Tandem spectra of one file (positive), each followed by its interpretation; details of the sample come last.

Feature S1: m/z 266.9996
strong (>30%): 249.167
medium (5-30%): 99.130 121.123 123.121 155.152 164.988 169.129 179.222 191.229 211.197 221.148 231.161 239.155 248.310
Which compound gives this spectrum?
Reads as inorganic or metal-containing ion. This scan alone may not settle the call. Confidence 0.78. Eluted at 23.9 min.

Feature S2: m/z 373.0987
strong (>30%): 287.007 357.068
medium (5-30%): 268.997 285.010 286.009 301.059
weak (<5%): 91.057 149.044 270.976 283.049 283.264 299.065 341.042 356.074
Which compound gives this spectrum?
Formula candidates: C13H17N4O9+, score 0.33. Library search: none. Eluted at 23.8 min.

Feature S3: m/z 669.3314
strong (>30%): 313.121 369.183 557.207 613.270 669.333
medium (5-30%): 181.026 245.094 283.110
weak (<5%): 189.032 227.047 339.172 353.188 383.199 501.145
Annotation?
Precursor loses C4H8 to 613.270. Formula candidates: C41H46N2NaO5+, score 0.16. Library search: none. Eluted at 22.3 min.

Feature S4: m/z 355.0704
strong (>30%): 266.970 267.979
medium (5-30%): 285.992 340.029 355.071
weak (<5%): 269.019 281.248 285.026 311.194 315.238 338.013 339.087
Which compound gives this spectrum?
Reads as siloxane background ion. This scan alone may not settle the call. Confidence 0.93. Eluted at 23.9 min.

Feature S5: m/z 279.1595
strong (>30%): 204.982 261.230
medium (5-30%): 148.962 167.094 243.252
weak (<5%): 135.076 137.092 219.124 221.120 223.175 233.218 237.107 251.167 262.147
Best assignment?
The ion is C16H23O4+. This scan alone may not settle the call. Some main peaks are unassigned, so the spectrum may be mixed. Eluted at 23.4 min.

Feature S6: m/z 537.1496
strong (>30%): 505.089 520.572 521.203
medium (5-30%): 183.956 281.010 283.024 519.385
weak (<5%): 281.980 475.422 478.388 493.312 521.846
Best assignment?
Reads as siloxane background ion. This scan alone may not settle the call. Confidence 0.90. Eluted at 23.9 min.

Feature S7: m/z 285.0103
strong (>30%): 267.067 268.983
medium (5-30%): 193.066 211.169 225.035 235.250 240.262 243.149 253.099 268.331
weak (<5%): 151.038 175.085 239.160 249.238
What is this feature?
Reads as inorganic or metal-containing ion. This scan alone may not settle the call. Confidence 0.78. Eluted at 24.0 min.

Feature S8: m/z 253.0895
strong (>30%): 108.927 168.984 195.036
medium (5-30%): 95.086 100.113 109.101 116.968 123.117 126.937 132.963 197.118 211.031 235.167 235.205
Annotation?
Small ions: 123.117 C9H15+, 109.101 C8H13+, 95.086 C7H11+. No confident formula. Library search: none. Eluted at 23.3 min.

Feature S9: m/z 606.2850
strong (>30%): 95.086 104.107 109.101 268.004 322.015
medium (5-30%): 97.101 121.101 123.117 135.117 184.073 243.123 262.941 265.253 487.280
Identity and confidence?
Small ions: 135.117 C10H15+, 123.117 C9H15+, 121.101 C9H13+, 109.101 C8H13+, 104.107 C5H14NO+, 97.101 C7H13+, 95.086 C7H11+. No confident formula. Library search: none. Eluted at 22.9 min.

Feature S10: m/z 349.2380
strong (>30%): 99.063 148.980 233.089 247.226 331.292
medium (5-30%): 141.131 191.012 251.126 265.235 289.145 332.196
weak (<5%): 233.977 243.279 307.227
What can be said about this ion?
Best ion formula, uncertain: C21H33O4+. This scan alone may not settle the call. Some main peaks are unassigned, so the spectrum may be mixed. Eluted at 23.0 min.

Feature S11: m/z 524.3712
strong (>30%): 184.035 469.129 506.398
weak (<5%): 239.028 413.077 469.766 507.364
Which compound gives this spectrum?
The ion is C26H55NO7P+. This scan alone may not settle the call. Some main peaks are unassigned, so the spectrum may be mixed. Eluted at 21.7 min.

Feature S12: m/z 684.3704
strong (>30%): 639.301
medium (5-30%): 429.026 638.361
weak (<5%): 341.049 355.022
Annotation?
Reads as siloxane background ion. This scan alone may not settle the call. Confidence 0.93. Eluted at 21.4 min.

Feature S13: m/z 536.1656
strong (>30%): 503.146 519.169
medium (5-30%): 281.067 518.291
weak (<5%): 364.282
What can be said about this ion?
Reads as siloxane background ion. This scan alone may not settle the call. Confidence 0.93. Eluted at 22.4 min.

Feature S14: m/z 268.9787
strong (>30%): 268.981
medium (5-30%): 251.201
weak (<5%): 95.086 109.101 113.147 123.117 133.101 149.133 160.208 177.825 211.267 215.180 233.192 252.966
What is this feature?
No confident formula. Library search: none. Eluted at 23.7 min.

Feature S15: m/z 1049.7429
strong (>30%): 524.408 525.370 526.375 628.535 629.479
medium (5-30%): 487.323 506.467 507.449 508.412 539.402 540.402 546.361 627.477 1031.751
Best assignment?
Best ion formula, uncertain: C52H109N2O14P2+. What was isolated is the M+2 isotope of that ion. Eluted at 22.9 min.

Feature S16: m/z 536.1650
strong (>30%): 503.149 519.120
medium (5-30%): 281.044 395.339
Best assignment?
Reads as siloxane background ion. This scan alone may not settle the call. Confidence 0.93. Eluted at 23.5 min.

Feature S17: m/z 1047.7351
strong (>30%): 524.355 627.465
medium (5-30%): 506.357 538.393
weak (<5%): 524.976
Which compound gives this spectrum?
The ion is C52H109N2O14P2+. This scan alone may not settle the call. Some main peaks are unassigned, so the spectrum may be mixed. Eluted at 22.8 min.

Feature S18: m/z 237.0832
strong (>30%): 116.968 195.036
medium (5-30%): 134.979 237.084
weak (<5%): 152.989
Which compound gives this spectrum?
Probably not a sample metabolite as such: calcium adduct ion, CaC8H21O3S+. Confidence 0.93. Eluted at 22.3 min.

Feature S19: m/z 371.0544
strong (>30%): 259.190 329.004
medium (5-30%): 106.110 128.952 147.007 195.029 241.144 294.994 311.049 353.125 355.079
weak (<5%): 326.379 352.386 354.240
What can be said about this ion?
Reads as metal adduct ion. This scan alone may not settle the call. Confidence 0.76. Eluted at 22.1 min.

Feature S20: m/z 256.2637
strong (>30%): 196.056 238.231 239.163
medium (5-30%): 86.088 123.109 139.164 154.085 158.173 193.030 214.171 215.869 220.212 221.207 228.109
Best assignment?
Best ion formula, uncertain: C16H34NO+. Eluted at 22.3 min.

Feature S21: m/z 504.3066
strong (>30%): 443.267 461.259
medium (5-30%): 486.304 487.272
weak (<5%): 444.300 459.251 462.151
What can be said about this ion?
The ion is C23H48NNaO7P+. This scan alone may not settle the call. Some main peaks are unassigned, so the spectrum may be mixed. Eluted at 23.2 min.

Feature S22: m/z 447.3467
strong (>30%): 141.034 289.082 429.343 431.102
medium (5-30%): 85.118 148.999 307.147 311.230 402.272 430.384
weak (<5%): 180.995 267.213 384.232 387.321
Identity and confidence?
Best ion formula, uncertain: C28H47O4+. Some main peaks are unassigned, so the spectrum may be mixed. Eluted at 22.6 min.

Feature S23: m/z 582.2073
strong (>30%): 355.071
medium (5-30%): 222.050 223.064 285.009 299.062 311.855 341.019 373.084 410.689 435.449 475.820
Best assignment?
Reads as siloxane background ion. Confidence 0.95. Eluted at 23.8 min.

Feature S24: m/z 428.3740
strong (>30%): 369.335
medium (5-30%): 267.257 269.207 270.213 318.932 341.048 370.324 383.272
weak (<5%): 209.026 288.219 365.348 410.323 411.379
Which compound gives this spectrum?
Best ion formula, uncertain: C25H50NO4+. Eluted at 23.2 min.

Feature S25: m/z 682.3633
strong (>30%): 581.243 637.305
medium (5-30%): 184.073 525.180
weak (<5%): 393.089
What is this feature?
Precursor loses C2H7N to 637.305. Formula candidates: C31H56NO15+, score 0.45; C44H48N3O4+, score 0.10; C35H56NO10S+, score 0.09. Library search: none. Eluted at 22.5 min.

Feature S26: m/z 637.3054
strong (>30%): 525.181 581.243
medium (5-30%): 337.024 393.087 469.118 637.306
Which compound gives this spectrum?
Precursor loses C4H8 to 581.243. Formula candidates: C27H50NaO15+, score 0.43. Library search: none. Eluted at 22.4 min.

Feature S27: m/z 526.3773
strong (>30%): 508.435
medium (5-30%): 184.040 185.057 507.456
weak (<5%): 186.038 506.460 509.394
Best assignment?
Best ion formula, uncertain: C26H55NO7P+. What was isolated is the M+2 isotope of that ion. Eluted at 22.6 min.

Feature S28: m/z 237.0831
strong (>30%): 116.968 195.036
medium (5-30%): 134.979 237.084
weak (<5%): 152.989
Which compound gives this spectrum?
Probably not a sample metabolite as such: calcium adduct ion, CaC8H21O3S+. Confidence 0.93. Eluted at 23.5 min.

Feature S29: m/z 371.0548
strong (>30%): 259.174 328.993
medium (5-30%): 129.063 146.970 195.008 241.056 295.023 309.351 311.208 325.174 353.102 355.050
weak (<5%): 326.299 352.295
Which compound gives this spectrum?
Reads as metal adduct ion. This scan alone may not settle the call. Confidence 0.76. Eluted at 23.1 min.

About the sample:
Organism or sample type: Mus musculus
Acquired on: LTQ Orbitrap Velos Pro
Preparation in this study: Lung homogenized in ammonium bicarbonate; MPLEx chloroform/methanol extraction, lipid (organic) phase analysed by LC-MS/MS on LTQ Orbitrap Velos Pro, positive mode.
Sample: time: 2 days; method: lipidomics LC-MS/MS positive mode, LTQ Orbitrap Velos Pro; material: lung
Title: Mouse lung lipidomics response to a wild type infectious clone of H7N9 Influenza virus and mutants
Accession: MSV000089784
